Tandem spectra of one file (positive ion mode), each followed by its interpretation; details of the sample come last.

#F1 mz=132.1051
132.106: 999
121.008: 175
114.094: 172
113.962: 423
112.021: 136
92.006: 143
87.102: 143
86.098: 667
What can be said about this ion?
Precursor loses H2O to 114.094, CH2O2 to 86.098. Low-mass fragments fit 114.094 C6H12NO+, 86.098 C5H12N+. Formula: undetermined. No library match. Retention time: 212 s.

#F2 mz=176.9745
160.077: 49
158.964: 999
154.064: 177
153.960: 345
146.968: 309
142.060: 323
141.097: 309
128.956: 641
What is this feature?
Likely inorganic or metal-containing ion. This scan alone may not settle the call. Retention time: 192 s.

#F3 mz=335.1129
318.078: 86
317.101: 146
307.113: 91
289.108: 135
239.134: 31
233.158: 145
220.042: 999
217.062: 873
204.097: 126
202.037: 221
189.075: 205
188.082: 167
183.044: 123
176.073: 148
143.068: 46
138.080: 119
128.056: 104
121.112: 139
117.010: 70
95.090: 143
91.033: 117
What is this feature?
Precursor loses H2O to 317.101, CH2O2 to 289.108. Formula: undetermined. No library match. Retention time: 174 s.

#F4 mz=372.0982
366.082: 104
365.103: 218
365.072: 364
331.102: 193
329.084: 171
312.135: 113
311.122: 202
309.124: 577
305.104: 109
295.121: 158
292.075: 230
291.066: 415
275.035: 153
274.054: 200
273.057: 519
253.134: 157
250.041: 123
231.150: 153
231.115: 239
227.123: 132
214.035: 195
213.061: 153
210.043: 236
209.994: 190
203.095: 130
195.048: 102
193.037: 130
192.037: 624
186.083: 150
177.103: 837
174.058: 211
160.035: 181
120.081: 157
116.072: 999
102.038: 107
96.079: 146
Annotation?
Candidate ion formulas, none certain: C16H17F3N3O2S+ (score 0.87, explains 87%). If right, neutral C16H16F3N3O2S, [M+H]+. Assuming C16H17F3N3O2S+: fragment formulas: 312.135 C15H17F3N3O+, 309.124 C16H16F3N2O+, 273.057 C13H12F3OS+, 250.041 C11H6F2N3O2+, 231.115 C13H15N2O2+, 227.123 C11H16FN2O2+, 116.072 C5H10NO2+, 102.038 C4H8NS+. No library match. Retention time: 175 s.

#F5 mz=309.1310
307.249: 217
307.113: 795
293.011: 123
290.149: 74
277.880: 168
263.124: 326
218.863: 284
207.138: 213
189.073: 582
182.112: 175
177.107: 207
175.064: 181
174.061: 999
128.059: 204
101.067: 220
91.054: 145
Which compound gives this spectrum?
Precursor loses CH2O2 to 263.124. Candidate ion formulas, none certain: C15H21N2O3S+ (score 0.18, explains 70%). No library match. Retention time: 190 s.

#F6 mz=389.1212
373.958: 125
357.067: 96
355.062: 221
351.041: 112
345.034: 299
345.006: 91
341.104: 201
331.873: 71
318.025: 129
312.141: 87
311.136: 999 = C16H20N2NaO3+
293.147: 134
287.143: 114 = C16H19N2O3+
286.262: 91
282.964: 134
274.098: 261
273.808: 80
273.088: 185
261.019: 236 = C11H10NaO4S+
258.097: 243 = C15H16NOS+
257.110: 163
257.088: 120
255.111: 165 = C13H16N2NaO2+
255.060: 163
245.101: 169
243.083: 127
242.080: 125
230.086: 183 = C10H16NO3S+
229.973: 160
227.136: 140
224.066: 189
208.105: 178
191.081: 134
158.042: 212 = C4H9NNaO4+
112.079: 221
99.066: 299
Annotation?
Ion formula probably C17H22N2NaO5S+. This scan alone may not settle the call. Retention time: 217 s.
Possible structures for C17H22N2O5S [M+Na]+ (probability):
  0.37 COC(=O)C(NC(=O)Cc1ccccc1)C1NC(C(=O)O)C(C)(C)S1
  0.63 none of these

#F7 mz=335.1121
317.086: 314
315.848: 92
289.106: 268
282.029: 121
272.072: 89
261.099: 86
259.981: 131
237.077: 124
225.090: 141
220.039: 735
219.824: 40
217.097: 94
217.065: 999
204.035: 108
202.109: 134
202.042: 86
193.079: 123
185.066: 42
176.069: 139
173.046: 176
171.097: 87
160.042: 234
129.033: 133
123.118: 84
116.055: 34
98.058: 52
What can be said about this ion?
Precursor loses CH2O2 to 289.106. Low-mass fragments fit 123.118 C9H15+. Formula: undetermined. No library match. Retention time: 217 s.

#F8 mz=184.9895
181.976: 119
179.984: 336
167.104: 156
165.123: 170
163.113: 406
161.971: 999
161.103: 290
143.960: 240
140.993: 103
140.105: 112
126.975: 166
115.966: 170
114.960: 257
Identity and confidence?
Likely inorganic or metal-containing ion. This scan alone may not settle the call. Retention time: 199 s.

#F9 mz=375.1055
357.871: 66
333.102: 65
332.120: 59
332.100: 63
331.107: 978 = C15H20N2NaO3S+
328.853: 114
311.132: 72
309.115: 110
292.069: 165
291.073: 76
284.118: 89
274.066: 97
255.127: 117
254.137: 210
253.132: 999 = C14H18N2NaO+
240.089: 73
232.917: 96
231.108: 121
225.088: 69
221.126: 106
206.057: 110 = C12H9NNaO+
193.037: 69 = C10H6N2NaO+
153.053: 98
131.078: 128
120.081: 255
117.074: 90
116.094: 160
116.072: 517 = C5H10NO2+
What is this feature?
Ion formula probably C16H20N2NaO5S+. This scan alone may not settle the call. Retention time: 179 s.
Possible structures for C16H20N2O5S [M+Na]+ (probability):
  0.34 Benzylpenicilloic acid, CC1(C)SC(C(NC(=O)Cc2ccccc2)C(=O)O)NC1C(=O)O
  0.06 CC(C)(S)C(NC=C(NC(=O)Cc1ccccc1)C(=O)O)C(=O)O
  0.03 CC1(C)C(C(=O)O)N2C(=O)C(NC(=O)Cc3ccccc3)C2[SH]1O
  0.57 none of these

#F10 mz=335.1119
318.088: 146
317.104: 123
301.118: 160 = C16H17N2O4+
299.169: 181
255.120: 173
239.120: 226
227.105: 250 = C10H15N2O4+
222.019: 123
220.044: 828 = C11H10NO2S+
217.066: 999 = C8H13N2O3S+
203.083: 157 = C11H11N2O2+
189.066: 155 = C10H9N2O2+
185.071: 226 = C11H9N2O+
178.080: 157
176.076: 314 = C7H14NO2S+
174.065: 269
160.047: 360
159.097: 179
143.047: 229 = C5H7N2O3+
116.077: 498
114.040: 210
101.057: 226
Best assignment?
Likely Penicillin G, CC1(C)SC2C(NC(=O)Cc3ccccc3)C(=O)N2C1C(=O)O or a close isomer (C16H18N2O4S, [M+H]+). This scan alone may not settle the call. Retention time: 175 s.
Possible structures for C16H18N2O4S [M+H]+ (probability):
  0.75 Penicillin G, CC1(C)SC2C(NC(=O)Cc3ccccc3)C(=O)N2C1C(=O)O
  0.03 benzylpenillic acid, CC1(C)SC2C(C(=O)O)N=C(Cc3ccccc3)N2C1C(=O)O
  0.22 none of these

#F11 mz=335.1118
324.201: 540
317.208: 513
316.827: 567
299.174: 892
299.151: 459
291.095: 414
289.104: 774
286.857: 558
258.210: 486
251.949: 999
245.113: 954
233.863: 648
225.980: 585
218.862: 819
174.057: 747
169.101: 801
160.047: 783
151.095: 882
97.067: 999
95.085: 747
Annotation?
Ion formula probably C16H19N2O4S+. This scan alone may not settle the call. Retention time: 206 s.

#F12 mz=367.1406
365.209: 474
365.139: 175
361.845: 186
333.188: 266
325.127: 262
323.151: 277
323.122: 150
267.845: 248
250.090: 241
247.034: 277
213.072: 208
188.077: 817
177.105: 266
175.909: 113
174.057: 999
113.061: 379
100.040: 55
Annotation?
Precursor loses C2H2O to 325.127, CO2 to 323.151. Low-mass fragments fit 100.040 C4H6NO2+. Formula: undetermined. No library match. Retention time: 196 s.

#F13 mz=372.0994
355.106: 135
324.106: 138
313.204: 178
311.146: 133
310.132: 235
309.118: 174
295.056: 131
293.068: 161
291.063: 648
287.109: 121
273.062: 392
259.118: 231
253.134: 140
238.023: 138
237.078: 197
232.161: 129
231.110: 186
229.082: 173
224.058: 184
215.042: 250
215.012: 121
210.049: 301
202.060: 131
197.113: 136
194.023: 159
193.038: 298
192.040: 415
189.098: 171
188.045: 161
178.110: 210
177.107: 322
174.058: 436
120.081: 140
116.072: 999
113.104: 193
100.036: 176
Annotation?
Candidate ion formulas, none certain: C16H17F3N3O2S+ (score 0.84, explains 88%). If right, neutral C16H16F3N3O2S, [M+H]+. Assuming C16H17F3N3O2S+: main product ions: 231.110 C11H14F3N2+, 224.058 C8H12F2NO2S+, 116.072 C5H10NO2+, 100.036 C2H5F3N+. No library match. Retention time: 176 s.

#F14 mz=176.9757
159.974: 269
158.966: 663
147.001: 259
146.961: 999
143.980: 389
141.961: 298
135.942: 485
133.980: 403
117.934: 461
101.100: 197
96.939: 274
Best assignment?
Likely inorganic or metal-containing ion. This scan alone may not settle the call. Retention time: 194 s.

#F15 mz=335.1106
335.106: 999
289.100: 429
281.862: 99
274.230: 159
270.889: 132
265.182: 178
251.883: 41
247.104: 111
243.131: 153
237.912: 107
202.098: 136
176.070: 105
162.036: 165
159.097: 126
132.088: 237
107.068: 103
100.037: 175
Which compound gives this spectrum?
Ion formula probably C16H19N2O4S+. This scan alone may not settle the call. Retention time: 210 s.

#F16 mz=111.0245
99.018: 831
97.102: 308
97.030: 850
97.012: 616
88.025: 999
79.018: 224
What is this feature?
Formula: undetermined. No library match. Retention time: 190 s.

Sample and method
Sample origin: Homo sapiens
MS platform: maXis
Study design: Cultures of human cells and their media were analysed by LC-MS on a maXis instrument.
Preparation in this study: Extraction followed a lab SOP for saliva extraction; LC-MS/MS on a maXis instrument.
Method: maXis
Material: cell culture
Project: Human cell cultures
